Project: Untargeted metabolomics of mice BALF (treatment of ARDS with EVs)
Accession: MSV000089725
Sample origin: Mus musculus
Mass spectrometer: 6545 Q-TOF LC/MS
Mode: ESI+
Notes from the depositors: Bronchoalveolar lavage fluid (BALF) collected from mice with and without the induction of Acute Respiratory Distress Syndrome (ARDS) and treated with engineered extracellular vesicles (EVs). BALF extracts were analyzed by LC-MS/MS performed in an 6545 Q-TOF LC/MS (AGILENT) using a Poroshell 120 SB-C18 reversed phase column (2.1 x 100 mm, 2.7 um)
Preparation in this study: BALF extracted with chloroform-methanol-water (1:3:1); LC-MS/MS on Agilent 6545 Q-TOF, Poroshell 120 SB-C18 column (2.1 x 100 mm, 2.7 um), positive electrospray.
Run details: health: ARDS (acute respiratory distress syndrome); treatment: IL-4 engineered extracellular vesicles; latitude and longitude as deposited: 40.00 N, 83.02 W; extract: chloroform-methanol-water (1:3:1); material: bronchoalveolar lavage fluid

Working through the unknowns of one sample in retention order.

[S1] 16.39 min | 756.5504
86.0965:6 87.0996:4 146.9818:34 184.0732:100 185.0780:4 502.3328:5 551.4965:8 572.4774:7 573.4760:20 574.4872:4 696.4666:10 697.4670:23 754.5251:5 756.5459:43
C42H79NO8P+; most likely C42H78NO8P as [M+H]+. No structure assigned.
Assigned peaks: 86.0965 C5H12N+ | 184.0732 C5H15NO4P+ | 502.3328 C26H49NO6P+ | 572.4774 C33H67NO4P+ | 756.5459 C42H79NO8P+ precursor

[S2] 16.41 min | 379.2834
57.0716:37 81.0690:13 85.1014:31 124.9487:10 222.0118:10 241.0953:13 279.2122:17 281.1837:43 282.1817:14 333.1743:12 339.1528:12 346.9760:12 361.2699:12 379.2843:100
Ion formula C21H40NaO4+; adduct and structure open. Another ion of the same compound would help confirm this.

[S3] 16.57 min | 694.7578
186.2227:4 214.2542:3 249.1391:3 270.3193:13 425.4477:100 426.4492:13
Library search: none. Formula candidates: C45H96N3O+ (55% of fragment height).

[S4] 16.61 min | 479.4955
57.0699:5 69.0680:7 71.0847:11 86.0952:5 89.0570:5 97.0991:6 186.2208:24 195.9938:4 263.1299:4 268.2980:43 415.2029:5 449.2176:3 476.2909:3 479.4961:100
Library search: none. No formula scored well.

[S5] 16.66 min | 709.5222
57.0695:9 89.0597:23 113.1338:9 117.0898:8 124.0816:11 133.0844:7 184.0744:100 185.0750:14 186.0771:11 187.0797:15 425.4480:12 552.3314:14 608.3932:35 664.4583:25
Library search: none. No formula scored well.

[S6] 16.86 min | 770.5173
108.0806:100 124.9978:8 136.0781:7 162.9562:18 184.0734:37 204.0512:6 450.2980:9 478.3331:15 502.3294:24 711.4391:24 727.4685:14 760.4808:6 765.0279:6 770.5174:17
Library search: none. No formula scored well. Precursor loses C3H9N to 711.4391.

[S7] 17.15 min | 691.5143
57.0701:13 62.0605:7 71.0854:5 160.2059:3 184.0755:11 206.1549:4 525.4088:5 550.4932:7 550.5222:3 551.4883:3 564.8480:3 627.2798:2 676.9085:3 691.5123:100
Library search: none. No formula scored well. Precursor loses C2H8NO4P to 550.4932.

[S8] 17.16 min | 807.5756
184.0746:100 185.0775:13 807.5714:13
Likely the lipid PC 38:6 (C46H80NO8P, [M+H]+). What was isolated is the M+1 isotope of that ion.

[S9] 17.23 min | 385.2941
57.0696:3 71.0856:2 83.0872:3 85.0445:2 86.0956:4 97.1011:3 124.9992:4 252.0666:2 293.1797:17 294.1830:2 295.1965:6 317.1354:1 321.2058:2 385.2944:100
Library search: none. No formula scored well.

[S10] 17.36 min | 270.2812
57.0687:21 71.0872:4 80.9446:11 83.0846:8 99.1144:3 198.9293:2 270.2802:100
Ion formula C17H36NO+; adduct and structure open. This scan alone may not settle the call.

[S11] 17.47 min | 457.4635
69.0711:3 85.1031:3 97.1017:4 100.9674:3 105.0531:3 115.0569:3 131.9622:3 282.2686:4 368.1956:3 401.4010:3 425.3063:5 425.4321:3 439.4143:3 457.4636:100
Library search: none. No formula scored well. Precursor loses C4H8 to 401.4010.

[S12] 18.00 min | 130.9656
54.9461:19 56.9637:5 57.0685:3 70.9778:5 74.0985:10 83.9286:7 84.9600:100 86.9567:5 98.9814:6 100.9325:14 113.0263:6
Reads as inorganic or metal-containing ion.

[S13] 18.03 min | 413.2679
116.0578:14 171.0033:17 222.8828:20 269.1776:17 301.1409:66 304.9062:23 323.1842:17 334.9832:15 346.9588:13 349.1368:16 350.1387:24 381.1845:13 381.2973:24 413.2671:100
Best ion formula, uncertain: C24H38NaO4+. Much of the strong signal is not assigned to this ion.

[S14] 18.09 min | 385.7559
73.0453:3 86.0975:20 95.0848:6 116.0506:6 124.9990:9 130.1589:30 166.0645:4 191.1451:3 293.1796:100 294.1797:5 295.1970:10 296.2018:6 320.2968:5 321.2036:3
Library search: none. No formula scored well.

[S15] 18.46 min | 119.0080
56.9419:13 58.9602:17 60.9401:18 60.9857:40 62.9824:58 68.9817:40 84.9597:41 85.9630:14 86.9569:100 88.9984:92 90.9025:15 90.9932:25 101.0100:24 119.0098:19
Reads as inorganic or metal-containing ion.

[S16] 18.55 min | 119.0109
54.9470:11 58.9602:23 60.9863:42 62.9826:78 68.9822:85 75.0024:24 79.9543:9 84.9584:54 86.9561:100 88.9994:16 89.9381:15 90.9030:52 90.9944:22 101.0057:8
Reads as inorganic or metal-containing ion.

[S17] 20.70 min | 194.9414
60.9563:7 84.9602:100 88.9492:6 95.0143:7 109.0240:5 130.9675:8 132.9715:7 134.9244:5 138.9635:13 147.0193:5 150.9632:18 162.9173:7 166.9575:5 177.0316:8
Reads as inorganic or metal-containing ion.

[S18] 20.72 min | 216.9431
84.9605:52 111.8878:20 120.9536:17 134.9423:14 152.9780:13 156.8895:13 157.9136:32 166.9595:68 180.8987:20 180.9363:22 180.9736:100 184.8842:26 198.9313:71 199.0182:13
Reads as inorganic or metal-containing ion. This scan alone may not settle the call.

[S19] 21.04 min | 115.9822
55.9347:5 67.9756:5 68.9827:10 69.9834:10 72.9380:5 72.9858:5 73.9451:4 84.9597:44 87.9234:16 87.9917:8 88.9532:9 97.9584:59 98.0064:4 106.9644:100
Reads as inorganic or metal-containing ion.

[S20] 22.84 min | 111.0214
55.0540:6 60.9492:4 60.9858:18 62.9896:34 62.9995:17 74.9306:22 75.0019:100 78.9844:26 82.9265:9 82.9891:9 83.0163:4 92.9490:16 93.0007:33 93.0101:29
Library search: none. No formula scored well. Precursor loses H2O to 93.0101.

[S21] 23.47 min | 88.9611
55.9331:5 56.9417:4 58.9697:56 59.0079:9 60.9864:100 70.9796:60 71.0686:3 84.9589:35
Reads as inorganic or metal-containing ion.

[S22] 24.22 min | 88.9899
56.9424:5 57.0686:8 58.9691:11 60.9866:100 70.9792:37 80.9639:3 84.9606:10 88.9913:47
Reads as inorganic or metal-containing ion.

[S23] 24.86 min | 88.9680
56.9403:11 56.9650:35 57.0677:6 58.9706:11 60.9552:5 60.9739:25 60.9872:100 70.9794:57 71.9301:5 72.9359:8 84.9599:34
Reads as inorganic or metal-containing ion.
